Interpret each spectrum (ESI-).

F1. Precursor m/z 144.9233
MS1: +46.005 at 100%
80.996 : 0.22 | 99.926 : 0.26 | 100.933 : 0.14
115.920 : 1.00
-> Probably not a sample metabolite as such: iron adduct ion, FeC2HO4-. Estimated probability 0.96. Retention time: 240 s. Collision energy 57.

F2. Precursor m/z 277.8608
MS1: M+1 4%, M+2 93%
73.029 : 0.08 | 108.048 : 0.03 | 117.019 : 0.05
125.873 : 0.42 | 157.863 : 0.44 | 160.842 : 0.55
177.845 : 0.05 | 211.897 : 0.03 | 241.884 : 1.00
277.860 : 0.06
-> Likely inorganic or metal-containing ion. Estimated probability 0.80. Retention time: 242 s. Collision energy 57.

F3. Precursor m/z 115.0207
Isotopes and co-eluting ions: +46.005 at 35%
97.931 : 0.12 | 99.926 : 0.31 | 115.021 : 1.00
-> Likely inorganic or metal-containing ion. A better scan would help confirm this. Estimated probability 0.78. Retention time: 244 s. Collision energy 57.

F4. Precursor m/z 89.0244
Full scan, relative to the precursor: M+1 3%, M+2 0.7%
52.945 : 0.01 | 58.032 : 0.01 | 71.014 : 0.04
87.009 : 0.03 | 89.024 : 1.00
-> Likely formula C3H6O3 ([M-H]-, ion C3H5O3-). Retention time: 246 s. Collision energy 57.

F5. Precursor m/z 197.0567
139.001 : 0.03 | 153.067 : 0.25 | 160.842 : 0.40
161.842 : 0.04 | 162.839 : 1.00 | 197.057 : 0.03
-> Tentative composition C8H9N2O4-. Some main peaks are unassigned, so the spectrum may be mixed. Retention time: 240 s. Collision energy 57.

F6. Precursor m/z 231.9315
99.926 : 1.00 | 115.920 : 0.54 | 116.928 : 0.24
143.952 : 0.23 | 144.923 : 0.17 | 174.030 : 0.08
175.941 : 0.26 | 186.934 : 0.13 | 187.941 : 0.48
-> Likely inorganic or metal-containing ion. Estimated probability 0.80. Retention time: 244 s. Collision energy 57.

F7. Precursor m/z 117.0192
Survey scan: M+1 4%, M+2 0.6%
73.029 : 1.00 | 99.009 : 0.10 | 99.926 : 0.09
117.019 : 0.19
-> [M-H]- of C4H6O4, probably Succinic acid, O=C(O)CCC(=O)O. Estimated probability 0.74. Retention time: 246 s. Collision energy 57.
Peak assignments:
- 117.019: C4H5O4- precursor
- 99.009: C4H3O3-
- 73.029: C3H5O2-
Structure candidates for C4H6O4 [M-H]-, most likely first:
- 74% Succinic acid, O=C(O)CCC(=O)O
- 26% something else

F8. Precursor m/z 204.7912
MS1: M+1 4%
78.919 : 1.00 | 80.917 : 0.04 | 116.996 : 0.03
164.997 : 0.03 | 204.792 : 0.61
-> Likely inorganic or metal-containing ion. Estimated probability 0.80. Retention time: 247 s. Collision energy 57.

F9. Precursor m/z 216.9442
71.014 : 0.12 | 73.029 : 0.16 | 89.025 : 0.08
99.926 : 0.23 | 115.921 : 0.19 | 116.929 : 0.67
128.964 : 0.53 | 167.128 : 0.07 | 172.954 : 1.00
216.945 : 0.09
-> Likely inorganic or metal-containing ion. Estimated probability 0.80. Retention time: 240 s. Collision energy 57.

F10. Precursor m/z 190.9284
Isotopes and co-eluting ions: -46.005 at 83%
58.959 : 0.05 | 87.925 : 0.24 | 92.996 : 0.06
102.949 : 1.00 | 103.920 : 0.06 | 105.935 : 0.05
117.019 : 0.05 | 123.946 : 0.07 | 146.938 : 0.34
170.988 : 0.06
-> Likely inorganic or metal-containing ion. Estimated probability 0.80. Retention time: 242 s. Collision energy 57.

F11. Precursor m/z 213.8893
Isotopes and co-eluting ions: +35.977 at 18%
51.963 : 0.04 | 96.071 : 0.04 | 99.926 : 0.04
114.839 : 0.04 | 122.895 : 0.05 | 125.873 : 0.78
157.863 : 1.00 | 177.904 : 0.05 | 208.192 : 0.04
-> Likely inorganic or metal-containing ion. Estimated probability 0.80. Retention time: 243 s. Collision energy 57.

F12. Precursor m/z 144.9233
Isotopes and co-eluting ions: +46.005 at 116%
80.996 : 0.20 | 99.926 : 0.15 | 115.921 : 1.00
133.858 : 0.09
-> Probably not a sample metabolite as such: iron adduct ion, FeC2HO4-. A better scan would help confirm this. Estimated probability 0.94. Retention time: 245 s. Collision energy 57.

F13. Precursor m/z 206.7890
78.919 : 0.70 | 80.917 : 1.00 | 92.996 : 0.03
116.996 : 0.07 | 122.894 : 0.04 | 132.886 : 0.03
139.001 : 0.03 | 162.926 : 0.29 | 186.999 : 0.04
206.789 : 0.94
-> Likely inorganic or metal-containing ion. Estimated probability 0.80. Retention time: 246 s. Collision energy 57.

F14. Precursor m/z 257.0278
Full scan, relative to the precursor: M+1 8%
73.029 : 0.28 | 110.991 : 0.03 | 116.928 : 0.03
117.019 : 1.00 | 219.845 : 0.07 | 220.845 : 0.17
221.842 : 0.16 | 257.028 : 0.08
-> Likely inorganic or metal-containing ion. Estimated probability 0.80. Retention time: 243 s. Collision energy 57.

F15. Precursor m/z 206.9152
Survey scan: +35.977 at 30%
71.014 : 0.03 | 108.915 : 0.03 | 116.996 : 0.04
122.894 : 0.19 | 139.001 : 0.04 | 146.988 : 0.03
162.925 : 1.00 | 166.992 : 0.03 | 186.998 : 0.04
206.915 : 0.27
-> Likely inorganic or metal-containing ion. Estimated probability 0.80. Retention time: 240 s. Collision energy 57.

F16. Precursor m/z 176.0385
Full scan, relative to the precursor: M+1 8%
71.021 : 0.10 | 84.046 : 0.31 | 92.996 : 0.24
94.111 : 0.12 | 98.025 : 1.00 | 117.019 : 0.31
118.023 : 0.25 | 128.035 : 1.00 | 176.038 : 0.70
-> [M-H]- of C6H11NO3S, probably N-formyl-l-methionine, CSCCC(NC=O)C(=O)O. Class: Carboxylic acids and derivatives. Estimated probability 0.71. Retention time: 241 s. Collision energy 57.
Peak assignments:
- 176.038: C6H10NO3S- precursor
- 128.035: C5H6NO3-
- 98.025: C4H4NO2-
- 84.046: C4H6NO-
Structure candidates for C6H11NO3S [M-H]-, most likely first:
- 71% N-formyl-l-methionine, CSCCC(NC=O)C(=O)O
- 29% something else

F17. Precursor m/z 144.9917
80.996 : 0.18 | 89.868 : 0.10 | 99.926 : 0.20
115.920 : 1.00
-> Tentative composition C3HF4O2-. A better scan would help confirm this. Some main peaks are unassigned, so the spectrum may be mixed. The spectrum may be mixed. Retention time: 241 s. Collision energy 57.

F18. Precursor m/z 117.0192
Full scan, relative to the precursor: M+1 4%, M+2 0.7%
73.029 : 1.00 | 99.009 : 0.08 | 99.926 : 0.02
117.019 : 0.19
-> [M-H]- of C4H6O4, probably Succinic acid, O=C(O)CCC(=O)O. Estimated probability 0.73. Retention time: 242 s. Collision energy 57.
Peak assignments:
- 117.019: C4H5O4- precursor
- 99.009: C4H3O3-
- 73.029: C3H5O2-
Structure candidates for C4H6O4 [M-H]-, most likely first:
- 73% Succinic acid, O=C(O)CCC(=O)O
- 27% something else

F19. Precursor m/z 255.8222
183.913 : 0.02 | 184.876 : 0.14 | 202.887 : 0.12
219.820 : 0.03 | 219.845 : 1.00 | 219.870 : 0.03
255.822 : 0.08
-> Likely inorganic or metal-containing ion. Estimated probability 0.80. Retention time: 245 s. Collision energy 57.

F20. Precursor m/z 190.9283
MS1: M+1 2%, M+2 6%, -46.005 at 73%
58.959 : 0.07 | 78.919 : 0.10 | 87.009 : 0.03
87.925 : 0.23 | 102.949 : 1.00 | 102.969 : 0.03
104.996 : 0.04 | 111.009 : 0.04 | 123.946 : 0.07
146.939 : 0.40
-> Likely inorganic or metal-containing ion. Estimated probability 0.80. Retention time: 247 s. Collision energy 57.

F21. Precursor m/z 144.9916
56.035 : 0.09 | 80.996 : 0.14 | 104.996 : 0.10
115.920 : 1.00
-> Tentative composition C3HF4O2-. A better scan would help confirm this. Some main peaks are unassigned, so the spectrum may be mixed. The spectrum may be mixed. Retention time: 246 s. Collision energy 57.

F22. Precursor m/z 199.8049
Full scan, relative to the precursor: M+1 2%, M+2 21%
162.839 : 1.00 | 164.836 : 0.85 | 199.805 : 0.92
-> Likely inorganic or metal-containing ion. A better scan would help confirm this. Estimated probability 0.78. Retention time: 246 s. Collision energy 57.

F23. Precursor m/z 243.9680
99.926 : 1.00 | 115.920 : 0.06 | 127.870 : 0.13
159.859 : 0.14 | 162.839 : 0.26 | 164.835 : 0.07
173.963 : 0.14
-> Likely inorganic or metal-containing ion. Estimated probability 0.80. Retention time: 244 s. Collision energy 57.

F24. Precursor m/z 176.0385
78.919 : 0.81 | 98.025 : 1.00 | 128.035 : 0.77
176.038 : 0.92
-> [M-H]- of C6H11NO3S; best candidate, uncertain: N-formyl-l-methionine, CSCCC(NC=O)C(=O)O. Class: Carboxylic acids and derivatives. Estimated probability 0.58. Retention time: 245 s. Collision energy 57.
Peak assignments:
- 176.038: C6H10NO3S- precursor
- 128.035: C5H6NO3-
- 98.025: C4H4NO2-
Structure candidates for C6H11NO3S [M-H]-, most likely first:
- 58% N-formyl-l-methionine, CSCCC(NC=O)C(=O)O
- 42% something else

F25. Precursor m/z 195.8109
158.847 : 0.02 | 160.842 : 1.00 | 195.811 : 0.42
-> Likely inorganic or metal-containing ion. Estimated probability 0.80. Retention time: 244 s. Collision energy 57.

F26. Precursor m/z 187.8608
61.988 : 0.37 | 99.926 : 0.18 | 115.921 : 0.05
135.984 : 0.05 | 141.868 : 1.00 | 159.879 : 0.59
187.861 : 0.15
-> Likely inorganic or metal-containing ion. Estimated probability 0.80. Retention time: 241 s. Collision energy 57.

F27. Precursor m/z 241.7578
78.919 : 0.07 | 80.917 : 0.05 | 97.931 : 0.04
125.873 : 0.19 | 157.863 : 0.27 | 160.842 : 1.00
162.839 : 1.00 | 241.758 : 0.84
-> Likely inorganic or metal-containing ion. Estimated probability 0.80. Retention time: 246 s. Collision energy 57.

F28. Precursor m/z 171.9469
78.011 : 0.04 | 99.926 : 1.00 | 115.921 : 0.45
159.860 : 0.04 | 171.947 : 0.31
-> Likely inorganic or metal-containing ion. A better scan would help confirm this. Estimated probability 0.78. Retention time: 247 s. Collision energy 57.

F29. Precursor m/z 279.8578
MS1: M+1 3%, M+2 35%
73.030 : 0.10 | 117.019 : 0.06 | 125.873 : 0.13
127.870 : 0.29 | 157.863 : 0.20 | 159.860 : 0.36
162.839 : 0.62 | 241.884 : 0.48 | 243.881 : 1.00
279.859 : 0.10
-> Likely inorganic or metal-containing ion. Estimated probability 0.80. Retention time: 242 s. Collision energy 57.

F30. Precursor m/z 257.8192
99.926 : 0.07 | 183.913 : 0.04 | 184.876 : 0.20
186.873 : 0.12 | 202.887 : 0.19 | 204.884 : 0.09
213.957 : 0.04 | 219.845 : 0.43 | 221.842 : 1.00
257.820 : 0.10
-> Likely inorganic or metal-containing ion. Estimated probability 0.80. Retention time: 243 s. Collision energy 57.

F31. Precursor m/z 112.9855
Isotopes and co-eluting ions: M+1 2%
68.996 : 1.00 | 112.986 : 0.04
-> Tentative composition C2H2NaO4-. Another ion of the same compound would help confirm this. Estimated probability 0.78. Retention time: 241 s. Collision energy 57.
Peak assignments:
- 112.986: C2H2NaO4- precursor
- 68.996: CH2NaO2-

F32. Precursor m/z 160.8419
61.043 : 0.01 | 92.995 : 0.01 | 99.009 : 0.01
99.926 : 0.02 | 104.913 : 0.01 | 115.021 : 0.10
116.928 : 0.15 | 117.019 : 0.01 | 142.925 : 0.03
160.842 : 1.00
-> Likely inorganic or metal-containing ion. Estimated probability 0.80. Retention time: 243 s. Collision energy 57.

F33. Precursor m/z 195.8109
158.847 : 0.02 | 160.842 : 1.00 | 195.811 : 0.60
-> Likely inorganic or metal-containing ion. A better scan would help confirm this. Estimated probability 0.78. Retention time: 240 s. Collision energy 57.

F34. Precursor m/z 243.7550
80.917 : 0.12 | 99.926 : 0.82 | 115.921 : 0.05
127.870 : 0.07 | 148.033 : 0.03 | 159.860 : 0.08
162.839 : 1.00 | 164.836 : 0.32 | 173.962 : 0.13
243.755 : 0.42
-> Likely inorganic or metal-containing ion. Estimated probability 0.80. Retention time: 246 s. Collision energy 57.

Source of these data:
Source: Homo sapiens; Rickettsia parkeri
Instrument: Thermo Q Exactive HF hybrid Orbitrap
Run details: strain: A549; material: A549 cells; treatment: Rickettsia parkeri infection; time: 4 days; genotype: Rickettsia parkeri & human
Study: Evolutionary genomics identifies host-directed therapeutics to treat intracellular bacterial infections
